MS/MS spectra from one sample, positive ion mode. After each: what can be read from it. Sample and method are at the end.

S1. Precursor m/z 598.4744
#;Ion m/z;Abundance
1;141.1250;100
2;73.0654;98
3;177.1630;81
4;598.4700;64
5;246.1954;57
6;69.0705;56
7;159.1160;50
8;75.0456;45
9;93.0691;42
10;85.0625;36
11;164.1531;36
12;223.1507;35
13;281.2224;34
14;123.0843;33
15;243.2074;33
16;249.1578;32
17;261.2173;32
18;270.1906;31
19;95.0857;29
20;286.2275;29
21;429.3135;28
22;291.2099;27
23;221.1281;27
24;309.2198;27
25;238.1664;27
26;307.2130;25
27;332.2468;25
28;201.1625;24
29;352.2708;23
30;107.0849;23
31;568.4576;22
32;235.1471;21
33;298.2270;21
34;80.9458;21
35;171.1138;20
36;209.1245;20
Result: Fragments with one fitting formula: 159.1160 C12H15+, 107.0849 C8H11+, 95.0857 C7H11+, 93.0691 C7H9+.

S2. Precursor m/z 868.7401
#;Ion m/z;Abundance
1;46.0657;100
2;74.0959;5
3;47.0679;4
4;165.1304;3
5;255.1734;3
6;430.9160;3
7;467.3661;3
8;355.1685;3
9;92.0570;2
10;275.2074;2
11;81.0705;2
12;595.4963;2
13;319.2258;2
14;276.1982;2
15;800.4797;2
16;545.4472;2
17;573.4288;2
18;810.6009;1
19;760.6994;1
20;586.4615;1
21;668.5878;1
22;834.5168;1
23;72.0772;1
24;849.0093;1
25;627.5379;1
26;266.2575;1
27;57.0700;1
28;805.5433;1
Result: Fragments with one fitting formula: 74.0959 C4H12N+, 46.0657 C2H8N+.

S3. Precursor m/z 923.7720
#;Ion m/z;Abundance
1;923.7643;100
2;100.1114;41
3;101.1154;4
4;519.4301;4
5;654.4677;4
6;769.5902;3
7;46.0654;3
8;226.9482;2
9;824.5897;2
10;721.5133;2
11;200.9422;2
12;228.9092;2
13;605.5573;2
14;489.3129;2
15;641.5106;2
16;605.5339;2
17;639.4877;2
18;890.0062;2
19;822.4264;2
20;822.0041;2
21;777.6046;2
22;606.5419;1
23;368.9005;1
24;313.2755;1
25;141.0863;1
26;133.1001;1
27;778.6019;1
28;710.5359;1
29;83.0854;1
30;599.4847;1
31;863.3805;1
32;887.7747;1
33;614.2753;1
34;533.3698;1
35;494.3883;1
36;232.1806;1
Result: Fragments with one fitting formula: 100.1114 C6H14N+, 46.0654 C2H8N+.

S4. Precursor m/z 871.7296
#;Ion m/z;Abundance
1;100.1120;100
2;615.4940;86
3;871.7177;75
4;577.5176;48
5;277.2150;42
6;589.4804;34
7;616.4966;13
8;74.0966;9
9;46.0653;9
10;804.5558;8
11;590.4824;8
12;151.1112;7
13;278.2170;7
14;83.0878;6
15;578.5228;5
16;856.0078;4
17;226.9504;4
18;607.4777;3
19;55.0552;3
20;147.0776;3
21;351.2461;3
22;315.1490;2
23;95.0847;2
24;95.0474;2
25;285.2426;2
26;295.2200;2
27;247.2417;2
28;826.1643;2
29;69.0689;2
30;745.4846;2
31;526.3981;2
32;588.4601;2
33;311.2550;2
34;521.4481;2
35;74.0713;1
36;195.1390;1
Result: Fragments with one fitting formula: 151.1112 C10H15O+, 100.1120 C6H14N+, 74.0966 C4H12N+, 46.0653 C2H8N+.

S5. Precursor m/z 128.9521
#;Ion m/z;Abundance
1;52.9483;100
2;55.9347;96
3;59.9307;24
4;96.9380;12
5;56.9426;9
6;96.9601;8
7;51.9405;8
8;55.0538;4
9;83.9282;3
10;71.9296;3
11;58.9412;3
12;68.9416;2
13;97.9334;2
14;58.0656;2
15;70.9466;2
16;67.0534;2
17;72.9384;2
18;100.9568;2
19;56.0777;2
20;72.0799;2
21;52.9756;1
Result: Likely inorganic or metal-containing ion.

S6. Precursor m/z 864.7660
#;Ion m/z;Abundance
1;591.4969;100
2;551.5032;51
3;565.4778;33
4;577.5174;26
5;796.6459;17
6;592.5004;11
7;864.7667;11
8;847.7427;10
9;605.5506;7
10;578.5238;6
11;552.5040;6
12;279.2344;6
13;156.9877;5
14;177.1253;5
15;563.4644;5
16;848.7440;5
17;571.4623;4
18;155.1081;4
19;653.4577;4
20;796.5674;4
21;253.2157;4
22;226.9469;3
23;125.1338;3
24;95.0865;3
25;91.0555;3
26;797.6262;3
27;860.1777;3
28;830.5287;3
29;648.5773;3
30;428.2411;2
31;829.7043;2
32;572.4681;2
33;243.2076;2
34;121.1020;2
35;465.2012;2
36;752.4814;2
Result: Ion formula probably C53H102NO7+.
Peaks: 253.2157 = C16H29O2+; 551.5032 = C35H67O4+; 563.4644 = C35H63O5+; 577.5174 = C37H69O4+; 591.4969 = C37H67O5+; 605.5506 = C39H73O4+; 864.7667 = C53H102NO7+ precursor

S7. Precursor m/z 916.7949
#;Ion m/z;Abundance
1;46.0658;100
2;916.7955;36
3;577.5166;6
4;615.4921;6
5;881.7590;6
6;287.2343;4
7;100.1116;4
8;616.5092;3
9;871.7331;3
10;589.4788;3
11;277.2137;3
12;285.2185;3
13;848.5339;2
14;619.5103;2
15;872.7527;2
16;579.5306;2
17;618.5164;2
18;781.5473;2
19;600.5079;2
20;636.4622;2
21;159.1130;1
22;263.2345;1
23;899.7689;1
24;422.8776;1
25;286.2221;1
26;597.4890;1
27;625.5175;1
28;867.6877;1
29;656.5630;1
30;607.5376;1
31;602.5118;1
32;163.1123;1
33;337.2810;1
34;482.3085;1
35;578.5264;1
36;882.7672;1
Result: Ion formula probably C57H106NO7+.
Peaks: 577.5166 = C37H69O4+; 881.7590 = C57H101O6+ (loss of H2O + NH3); 916.7955 = C57H106NO7+ precursor

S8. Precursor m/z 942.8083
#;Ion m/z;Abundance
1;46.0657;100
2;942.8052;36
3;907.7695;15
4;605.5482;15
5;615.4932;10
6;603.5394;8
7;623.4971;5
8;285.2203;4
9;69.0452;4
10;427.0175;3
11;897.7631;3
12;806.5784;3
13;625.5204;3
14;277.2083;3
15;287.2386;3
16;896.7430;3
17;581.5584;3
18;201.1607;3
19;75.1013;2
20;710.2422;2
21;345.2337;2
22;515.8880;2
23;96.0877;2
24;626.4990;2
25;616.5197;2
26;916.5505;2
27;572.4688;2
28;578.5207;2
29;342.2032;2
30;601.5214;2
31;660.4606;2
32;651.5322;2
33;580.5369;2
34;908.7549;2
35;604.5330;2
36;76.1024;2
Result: Neutral losses: H2O + NH3 to 907.7695. Fragments with one fitting formula: 46.0657 C2H8N+.

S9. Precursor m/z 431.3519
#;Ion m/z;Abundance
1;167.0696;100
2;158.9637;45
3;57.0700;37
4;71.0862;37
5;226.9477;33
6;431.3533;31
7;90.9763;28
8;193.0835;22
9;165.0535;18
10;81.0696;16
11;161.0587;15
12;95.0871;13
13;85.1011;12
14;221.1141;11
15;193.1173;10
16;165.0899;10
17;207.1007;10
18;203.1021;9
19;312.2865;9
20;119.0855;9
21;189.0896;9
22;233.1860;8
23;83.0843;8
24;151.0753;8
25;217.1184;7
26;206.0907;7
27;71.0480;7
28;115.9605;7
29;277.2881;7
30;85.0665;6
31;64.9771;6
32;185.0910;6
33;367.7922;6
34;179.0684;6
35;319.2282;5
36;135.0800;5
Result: Ion formula probably C28H47O3+.
Peaks: 57.0700 = C4H9+; 71.0480 = C4H7O+; 71.0862 = C5H11+; 81.0696 = C6H9+; 85.1011 = C6H13+; 119.0855 = C9H11+; 135.0800 = C9H11O+; 151.0753 = C9H11O2+; 161.0587 = C10H9O2+; 165.0535 = C9H9O3+; 165.0899 = C10H13O2+; 167.0696 = C9H11O3+; 189.0896 = C12H13O2+; 207.1007 = C12H15O3+; 277.2881 = C20H37+; 431.3533 = C28H47O3+ precursor
Structure candidates for C28H46O3 [M+H]+, most likely first: CC(=CCC1=C(O)C(C)=C(C)C(=O)C1=O)CCCC(C)CCCC(C)CCCC(C)C (0.28); CC1=C(C)C2=C(CCC(C)(CCCC(C)CCCC(C)CCCC(C)C)O2)C(=O)C1=O (0.16); COC1=C(CC=C(C)CCCC(C)CCCC(C)CCCC(C)C)C(=O)C(C)=CC1=O (0.04); not listed (0.52)

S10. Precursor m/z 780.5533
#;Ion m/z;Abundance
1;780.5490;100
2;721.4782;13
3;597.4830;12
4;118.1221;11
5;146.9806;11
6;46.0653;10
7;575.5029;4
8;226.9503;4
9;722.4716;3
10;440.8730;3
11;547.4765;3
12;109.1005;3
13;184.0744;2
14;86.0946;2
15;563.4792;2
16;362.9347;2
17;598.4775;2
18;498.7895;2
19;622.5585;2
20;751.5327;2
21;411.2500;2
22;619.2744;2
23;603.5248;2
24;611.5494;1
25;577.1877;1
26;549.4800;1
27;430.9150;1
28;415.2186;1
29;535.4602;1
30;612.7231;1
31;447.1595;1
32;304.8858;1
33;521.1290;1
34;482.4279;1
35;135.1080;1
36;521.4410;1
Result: Ion formula probably C44H79NO8P+. Class: Glycerophospholipids.
Peaks: 46.0653 = C2H8N+; 109.1005 = C8H13+; 118.1221 = C6H16NO+; 184.0744 = C12H10NO+; 411.2500 = C19H40O7P+; 575.5029 = C37H67O4+; 597.4830 = C32H70O7P+; 598.4775 = C31H69NO7P+; 611.5494 = C38H76O3P+; 721.4782 = C41H70O8P+ (loss of C3H9N); 722.4716 = C40H69NO8P+ (loss of C4H10); 780.5490 = C44H79NO8P+ precursor

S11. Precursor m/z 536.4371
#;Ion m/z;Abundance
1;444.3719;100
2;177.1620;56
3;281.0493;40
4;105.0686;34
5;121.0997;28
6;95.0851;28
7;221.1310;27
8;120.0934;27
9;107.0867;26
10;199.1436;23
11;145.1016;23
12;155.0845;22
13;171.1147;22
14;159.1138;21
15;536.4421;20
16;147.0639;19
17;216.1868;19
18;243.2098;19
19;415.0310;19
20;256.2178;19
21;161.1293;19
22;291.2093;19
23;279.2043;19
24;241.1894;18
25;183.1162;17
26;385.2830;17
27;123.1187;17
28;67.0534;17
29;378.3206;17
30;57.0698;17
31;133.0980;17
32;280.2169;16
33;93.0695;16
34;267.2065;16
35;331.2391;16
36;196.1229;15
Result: Fragments with one fitting formula: 95.0851 C7H11+, 93.0695 C7H9+, 57.0698 C4H9+.

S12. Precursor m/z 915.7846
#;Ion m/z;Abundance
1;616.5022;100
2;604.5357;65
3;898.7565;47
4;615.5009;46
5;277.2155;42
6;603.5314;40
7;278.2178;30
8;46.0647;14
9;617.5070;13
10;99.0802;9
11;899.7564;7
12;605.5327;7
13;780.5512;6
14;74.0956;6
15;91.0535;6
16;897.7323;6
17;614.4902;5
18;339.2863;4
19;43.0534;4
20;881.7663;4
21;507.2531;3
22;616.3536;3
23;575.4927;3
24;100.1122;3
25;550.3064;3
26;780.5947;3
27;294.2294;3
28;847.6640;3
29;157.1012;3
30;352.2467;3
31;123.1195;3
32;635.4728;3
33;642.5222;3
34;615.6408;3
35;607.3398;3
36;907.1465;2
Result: Neutral losses: NH3 to 898.7565. Fragments with one fitting formula: 99.0802 C6H11O+, 91.0535 C7H7+, 46.0647 C2H8N+.

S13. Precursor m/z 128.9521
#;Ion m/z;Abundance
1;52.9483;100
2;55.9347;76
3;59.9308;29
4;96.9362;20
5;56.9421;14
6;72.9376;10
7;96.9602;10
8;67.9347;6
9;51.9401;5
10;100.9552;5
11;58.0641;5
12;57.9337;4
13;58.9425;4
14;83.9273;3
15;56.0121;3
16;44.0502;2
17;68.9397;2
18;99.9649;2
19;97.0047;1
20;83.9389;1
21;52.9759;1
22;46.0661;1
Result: Likely inorganic or metal-containing ion.

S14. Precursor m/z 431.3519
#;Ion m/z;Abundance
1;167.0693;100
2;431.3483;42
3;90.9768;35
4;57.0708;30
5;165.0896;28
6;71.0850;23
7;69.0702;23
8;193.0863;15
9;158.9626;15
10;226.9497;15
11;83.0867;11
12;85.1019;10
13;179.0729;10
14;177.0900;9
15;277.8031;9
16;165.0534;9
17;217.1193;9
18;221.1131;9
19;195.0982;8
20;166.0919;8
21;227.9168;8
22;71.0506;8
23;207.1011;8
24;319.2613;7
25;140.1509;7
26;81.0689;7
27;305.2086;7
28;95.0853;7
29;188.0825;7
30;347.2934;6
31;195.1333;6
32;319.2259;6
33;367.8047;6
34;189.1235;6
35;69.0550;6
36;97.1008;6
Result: Fragments with one fitting formula: 97.1008 C7H13+, 95.0853 C7H11+, 71.0850 C5H11+, 69.0702 C5H9+.

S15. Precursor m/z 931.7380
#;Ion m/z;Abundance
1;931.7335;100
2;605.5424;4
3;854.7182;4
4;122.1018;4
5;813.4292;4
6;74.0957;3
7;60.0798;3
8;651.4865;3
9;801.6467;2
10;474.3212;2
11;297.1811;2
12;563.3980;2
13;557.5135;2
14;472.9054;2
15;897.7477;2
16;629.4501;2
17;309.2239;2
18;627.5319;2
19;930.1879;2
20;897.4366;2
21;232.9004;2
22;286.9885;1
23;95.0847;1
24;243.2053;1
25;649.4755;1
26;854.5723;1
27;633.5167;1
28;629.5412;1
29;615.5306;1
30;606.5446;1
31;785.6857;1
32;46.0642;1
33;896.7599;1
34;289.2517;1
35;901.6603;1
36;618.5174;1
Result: Neutral losses: H2S to 897.7477. Fragments with one fitting formula: 95.0847 C7H11+, 74.0957 C4H12N+.

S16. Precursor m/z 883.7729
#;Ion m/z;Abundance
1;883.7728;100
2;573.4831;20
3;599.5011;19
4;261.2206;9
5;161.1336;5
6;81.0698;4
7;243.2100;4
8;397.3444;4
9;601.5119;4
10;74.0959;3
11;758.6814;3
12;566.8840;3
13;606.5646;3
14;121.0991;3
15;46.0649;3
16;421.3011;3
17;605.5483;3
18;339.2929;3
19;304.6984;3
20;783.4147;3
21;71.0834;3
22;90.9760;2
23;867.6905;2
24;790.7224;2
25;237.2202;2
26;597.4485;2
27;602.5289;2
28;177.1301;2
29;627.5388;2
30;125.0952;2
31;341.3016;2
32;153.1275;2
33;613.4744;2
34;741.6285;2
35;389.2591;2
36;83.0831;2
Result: Ion formula probably C57H103O6+.

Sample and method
Species: Homo sapiens
Mass spectrometer: 6545 Q-TOF LC/MS
Study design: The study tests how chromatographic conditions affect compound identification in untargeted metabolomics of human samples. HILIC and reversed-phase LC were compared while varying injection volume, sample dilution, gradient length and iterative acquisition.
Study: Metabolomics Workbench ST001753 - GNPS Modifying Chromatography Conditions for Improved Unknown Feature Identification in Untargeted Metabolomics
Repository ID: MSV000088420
